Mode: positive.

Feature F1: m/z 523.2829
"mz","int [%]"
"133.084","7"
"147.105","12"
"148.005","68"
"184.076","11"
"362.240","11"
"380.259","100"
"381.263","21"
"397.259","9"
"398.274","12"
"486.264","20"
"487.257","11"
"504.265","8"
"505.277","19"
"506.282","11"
Ion formula probably C26H45NNaO6S+. What was isolated is the M+1 isotope of that ion. Retention 5.0 min.

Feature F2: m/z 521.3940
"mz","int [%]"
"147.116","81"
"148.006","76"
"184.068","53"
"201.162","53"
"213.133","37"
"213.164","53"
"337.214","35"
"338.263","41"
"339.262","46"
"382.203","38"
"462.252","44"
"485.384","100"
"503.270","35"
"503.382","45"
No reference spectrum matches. Formula: undetermined. Neutral losses: H2O to 503.382. Low-mass fragments fit 147.116 C11H15+. Retention 4.5 min.

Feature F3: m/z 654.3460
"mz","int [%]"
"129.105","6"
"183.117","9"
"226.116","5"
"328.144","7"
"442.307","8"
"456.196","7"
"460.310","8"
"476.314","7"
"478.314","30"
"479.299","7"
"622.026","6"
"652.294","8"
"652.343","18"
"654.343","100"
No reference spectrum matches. Formula: undetermined. Neutral losses: C6H8O6 to 478.314. Retention 3.5 min.

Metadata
Source given for the study: animalia
Acquired on: maXis
Preparation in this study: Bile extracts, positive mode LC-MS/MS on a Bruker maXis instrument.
Method: positive mode LC-MS/MS, maXis
Material: bile
Study: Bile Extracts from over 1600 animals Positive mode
